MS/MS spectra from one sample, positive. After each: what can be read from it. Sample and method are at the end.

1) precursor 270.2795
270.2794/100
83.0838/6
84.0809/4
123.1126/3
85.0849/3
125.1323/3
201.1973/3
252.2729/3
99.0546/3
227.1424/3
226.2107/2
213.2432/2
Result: Composition C17H36NO+; not identified further. Elutes at 8.2 min.

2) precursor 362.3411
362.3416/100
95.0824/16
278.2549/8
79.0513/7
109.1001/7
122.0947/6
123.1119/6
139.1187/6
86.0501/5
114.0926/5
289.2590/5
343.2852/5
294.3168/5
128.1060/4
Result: Composition C24H44NO+; not identified further. A better scan would help confirm this. Elutes at 8.2 min.

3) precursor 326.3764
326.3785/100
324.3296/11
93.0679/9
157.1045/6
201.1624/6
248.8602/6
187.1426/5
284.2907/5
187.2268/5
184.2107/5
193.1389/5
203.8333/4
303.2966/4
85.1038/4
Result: Tentative composition C22H48N+. A better scan would help confirm this. Elutes at 8.3 min.

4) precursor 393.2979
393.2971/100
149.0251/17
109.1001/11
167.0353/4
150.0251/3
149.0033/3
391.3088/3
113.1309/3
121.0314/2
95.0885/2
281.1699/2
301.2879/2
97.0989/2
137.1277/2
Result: Tentative composition C24H41O4+. A better scan would help confirm this. Elutes at 8.3 min.

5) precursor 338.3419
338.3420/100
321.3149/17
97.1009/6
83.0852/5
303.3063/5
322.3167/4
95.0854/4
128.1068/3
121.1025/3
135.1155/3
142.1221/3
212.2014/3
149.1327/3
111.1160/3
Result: Tentatively the lipid FA 22:1 amide (C22H43NO, [M+H]+). Confidence 0.50. Elutes at 8.4 min.
Peaks:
- 83.0852 C6H11+
- 95.0854 C7H11+
- 97.1009 C7H13+
- 111.1160 C8H15+
- 128.1068 C7H14NO+
- 135.1155 C10H15+
- 142.1221 C8H16NO+ (loss of C14H28)
- 149.1327 C11H17+ (loss of C11H27NO)
- 212.2014 C13H26NO+ (loss of C9H18)
- 321.3149 C22H41O+ (loss of NH3)
- 338.3420 C22H44NO+ (precursor)

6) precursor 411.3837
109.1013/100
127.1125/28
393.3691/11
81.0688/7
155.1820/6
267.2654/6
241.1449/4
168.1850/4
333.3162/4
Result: Composition C26H51O3+; not identified further. A better scan would help confirm this. Confidence 0.95. Elutes at 8.4 min.
Ranked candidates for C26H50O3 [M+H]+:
- 4-(oxolan-2-yl)butan-2-yl octadecanoate, CCCCCCCCCCCCCCCCCC(=O)OC(C)CCC1CCCO1, p=0.12
- not listed, p=0.88
Peaks:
- 81.0688 C6H9+
- 109.1013 C8H13+
- 127.1125 C8H15O+
- 333.3162 C23H41O+ (loss of C3H10O2)

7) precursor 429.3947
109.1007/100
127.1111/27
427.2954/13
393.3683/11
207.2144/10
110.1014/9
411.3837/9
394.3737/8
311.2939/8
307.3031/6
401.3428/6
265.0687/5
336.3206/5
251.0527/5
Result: Composition C26H53O4+; not identified further. A better scan would help confirm this. Confidence 0.91. Elutes at 8.4 min.
Peaks:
- 109.1007 C8H13+
- 127.1111 C8H15O+
- 311.2939 C20H39O2+ (loss of C6H14O2)
- 411.3837 C26H51O3+ (loss of H2O)

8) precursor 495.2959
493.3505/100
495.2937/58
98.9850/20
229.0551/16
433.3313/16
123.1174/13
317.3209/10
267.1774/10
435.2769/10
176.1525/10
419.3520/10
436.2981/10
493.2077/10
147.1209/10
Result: By mass alone: 123.1174 C9H15+. No confident formula. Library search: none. Elutes at 8.4 min.

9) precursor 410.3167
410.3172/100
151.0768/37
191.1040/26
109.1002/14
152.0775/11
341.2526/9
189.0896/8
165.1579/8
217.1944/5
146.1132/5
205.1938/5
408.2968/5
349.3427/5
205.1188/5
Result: By mass alone: 109.1002 C8H13+. No confident formula. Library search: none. Elutes at 8.5 min.

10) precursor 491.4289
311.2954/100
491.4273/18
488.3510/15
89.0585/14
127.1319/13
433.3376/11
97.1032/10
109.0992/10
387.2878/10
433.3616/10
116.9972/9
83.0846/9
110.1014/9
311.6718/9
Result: Composition C28H59O6+; not identified further. A better scan would help confirm this. Much of the strong signal is not assigned to this ion. Elutes at 8.5 min.

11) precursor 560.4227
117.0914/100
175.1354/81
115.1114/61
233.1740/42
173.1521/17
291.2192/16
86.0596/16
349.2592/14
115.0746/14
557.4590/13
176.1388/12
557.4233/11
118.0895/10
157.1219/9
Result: By mass alone: 117.0914 C6H13O2+, 86.0596 C4H8NO+. No confident formula. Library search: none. Elutes at 8.5 min.

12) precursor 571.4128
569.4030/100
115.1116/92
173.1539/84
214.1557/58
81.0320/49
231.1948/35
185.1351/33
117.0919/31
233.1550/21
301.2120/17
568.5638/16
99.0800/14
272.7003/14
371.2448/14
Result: By mass alone: 173.1539 C10H21O2+. No confident formula. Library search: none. Elutes at 8.5 min.

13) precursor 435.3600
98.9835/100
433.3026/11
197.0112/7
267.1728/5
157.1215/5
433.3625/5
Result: Tentatively Tris(2-ethylhexyl)phosphate, CCCCC(CC)COP(=O)(OCC(CC)CCCC)OCC(CC)CCCC (C24H51O4P, [M+H]+). Likely class: Organic phosphoric acids and derivatives. Confidence 0.64. Elutes at 8.5 min.
Ranked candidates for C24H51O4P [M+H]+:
- Tris(2-ethylhexyl)phosphate, CCCCC(CC)COP(=O)(OCC(CC)CCCC)OCC(CC)CCCC, p=0.64
- dodecyl dihexyl phosphate, CCCCCCCCCCCCOP(=O)(OCCCCCC)OCCCCCC, p=0.08
- trioctyl phosphate, CCCCCCCCOP(=O)(OCCCCCCCC)OCCCCCCCC, p=0.06
- didodecyl hydrogen phosphate, CCCCCCCCCCCCOP(=O)(O)OCCCCCCCCCCCC, p=0.03
- not listed, p=0.19
Peaks:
- 98.9835 H4O4P+
- 267.1728 C12H28O4P+ (loss of C12H24)

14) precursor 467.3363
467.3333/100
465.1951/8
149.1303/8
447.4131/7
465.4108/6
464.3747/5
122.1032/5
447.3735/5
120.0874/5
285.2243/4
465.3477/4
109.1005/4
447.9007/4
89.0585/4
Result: Tentative composition C27H47O6+. A better scan would help confirm this. Elutes at 8.5 min.

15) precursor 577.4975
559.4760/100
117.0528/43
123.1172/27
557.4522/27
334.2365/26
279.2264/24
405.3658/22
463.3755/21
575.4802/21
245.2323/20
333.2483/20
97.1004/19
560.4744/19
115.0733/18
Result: By mass alone: 123.1172 C9H15+, 97.1004 C7H13+. No confident formula. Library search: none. Elutes at 8.5 min.

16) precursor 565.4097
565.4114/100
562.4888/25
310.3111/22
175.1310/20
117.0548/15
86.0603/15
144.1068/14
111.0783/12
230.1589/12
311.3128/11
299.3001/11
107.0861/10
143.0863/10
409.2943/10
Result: By mass alone: 117.0548 C5H9O3+, 107.0861 C8H11+, 86.0603 C4H8NO+. No confident formula. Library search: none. Elutes at 8.5 min.

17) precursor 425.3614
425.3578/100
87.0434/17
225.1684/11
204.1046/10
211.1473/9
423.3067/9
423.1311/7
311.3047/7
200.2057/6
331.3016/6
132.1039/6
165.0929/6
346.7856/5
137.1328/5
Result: By mass alone: 137.1328 C10H17+, 87.0434 C4H7O2+. No confident formula. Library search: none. Elutes at 8.5 min.

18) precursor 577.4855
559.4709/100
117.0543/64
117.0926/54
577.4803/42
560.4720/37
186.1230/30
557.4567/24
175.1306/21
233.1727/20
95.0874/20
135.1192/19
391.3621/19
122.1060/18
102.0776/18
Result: Tentative composition C36H65O5+. A better scan would help confirm this. Elutes at 8.6 min.

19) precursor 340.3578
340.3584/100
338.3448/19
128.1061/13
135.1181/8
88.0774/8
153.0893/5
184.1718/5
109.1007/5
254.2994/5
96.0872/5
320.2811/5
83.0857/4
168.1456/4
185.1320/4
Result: Composition C22H46NO+; not identified further. A better scan would help confirm this. Elutes at 8.6 min.

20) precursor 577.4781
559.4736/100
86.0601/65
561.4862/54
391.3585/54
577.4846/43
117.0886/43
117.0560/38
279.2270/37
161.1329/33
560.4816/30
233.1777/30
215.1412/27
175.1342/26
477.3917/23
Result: Tentative composition C36H65O5+. A better scan would help confirm this. Elutes at 8.6 min.

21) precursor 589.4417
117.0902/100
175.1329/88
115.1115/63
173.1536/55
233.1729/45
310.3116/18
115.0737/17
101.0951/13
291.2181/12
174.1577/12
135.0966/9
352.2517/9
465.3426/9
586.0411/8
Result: Tentative composition C36H61O6+. A better scan would help confirm this. Confidence 0.54. Elutes at 8.6 min.
Peaks:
- 101.0951 C6H13O+
- 115.1115 C7H15O+
- 117.0902 C6H13O2+
- 173.1536 C10H21O2+
- 175.1329 C9H19O3+
- 233.1729 C12H25O4+

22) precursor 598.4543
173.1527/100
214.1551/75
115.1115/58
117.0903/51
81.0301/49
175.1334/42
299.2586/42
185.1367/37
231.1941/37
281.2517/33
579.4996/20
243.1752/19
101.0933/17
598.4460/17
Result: Tentative composition C30H64NO10+. A better scan would help confirm this. Confidence 0.73. Elutes at 8.6 min.
Peaks:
- 115.1115 C7H15O+
- 117.0903 C6H13O2+
- 173.1527 C10H21O2+
- 175.1334 C9H19O3+
- 231.1941 C13H27O3+
- 243.1752 C17H23O+
- 299.2586 C18H35O3+
- 598.4460 C30H64NO10+ (precursor)

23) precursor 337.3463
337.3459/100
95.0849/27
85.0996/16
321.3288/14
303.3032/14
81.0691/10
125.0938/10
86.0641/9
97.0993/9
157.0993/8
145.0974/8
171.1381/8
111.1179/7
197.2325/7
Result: Tentative composition C23H45O+. Elutes at 8.6 min.

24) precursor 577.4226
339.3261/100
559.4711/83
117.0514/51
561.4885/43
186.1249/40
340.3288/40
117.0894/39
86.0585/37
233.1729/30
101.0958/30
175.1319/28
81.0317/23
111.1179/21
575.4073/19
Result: Tentative composition C33H62KO5+. Another ion of the same compound would help confirm this. Elutes at 8.6 min.

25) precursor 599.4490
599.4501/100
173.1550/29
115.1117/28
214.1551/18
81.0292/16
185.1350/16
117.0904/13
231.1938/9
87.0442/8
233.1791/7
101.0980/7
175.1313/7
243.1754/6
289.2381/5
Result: Tentative composition C32H64NaO8+. A better scan would help confirm this. Confidence 0.76. Elutes at 8.6 min.
Peaks:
- 87.0442 C4H7O2+
- 115.1117 C7H15O+
- 117.0904 C6H13O2+
- 231.1938 C13H27O3+
- 243.1754 C17H23O+
- 289.2381 C16H33O4+
- 599.4501 C32H64NaO8+ (precursor)

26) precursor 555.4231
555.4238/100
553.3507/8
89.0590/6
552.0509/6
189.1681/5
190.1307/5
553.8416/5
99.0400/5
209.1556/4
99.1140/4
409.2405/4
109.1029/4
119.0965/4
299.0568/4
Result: Composition C30H60NaO7+; not identified further. A better scan would help confirm this. Elutes at 8.7 min.

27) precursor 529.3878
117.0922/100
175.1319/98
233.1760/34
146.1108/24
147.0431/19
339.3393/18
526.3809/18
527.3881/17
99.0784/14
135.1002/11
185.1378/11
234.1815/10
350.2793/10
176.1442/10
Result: Tentative composition C33H53O5+. A better scan would help confirm this. Elutes at 8.7 min.

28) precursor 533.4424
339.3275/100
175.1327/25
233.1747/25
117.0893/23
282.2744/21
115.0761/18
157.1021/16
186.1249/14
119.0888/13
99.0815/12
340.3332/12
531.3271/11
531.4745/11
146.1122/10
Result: Composition C30H61O7+; not identified further. A better scan would help confirm this. Elutes at 8.7 min.

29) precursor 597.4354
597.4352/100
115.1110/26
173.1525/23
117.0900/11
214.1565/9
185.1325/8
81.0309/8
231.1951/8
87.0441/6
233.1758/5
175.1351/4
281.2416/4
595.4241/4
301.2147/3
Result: Tentative composition C32H62NaO8+. Another ion of the same compound would help confirm this. Confidence 0.54. Elutes at 8.7 min.
Peaks:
- 81.0309 C3H6NaO+
- 87.0441 C4H7O2+
- 115.1110 C7H15O+
- 117.0900 C6H13O2+
- 173.1525 C10H21O2+
- 185.1325 C14H17+
- 231.1951 C13H27O3+
- 233.1758 C12H25O4+
- 597.4352 C32H62NaO8+ (precursor)

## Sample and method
Sample origin: Homo sapiens
MS platform: maXis
Study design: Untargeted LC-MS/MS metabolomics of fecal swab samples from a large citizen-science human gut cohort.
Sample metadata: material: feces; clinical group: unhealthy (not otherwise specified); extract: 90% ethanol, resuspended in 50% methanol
Study: AmericanGut3K dataset
Repository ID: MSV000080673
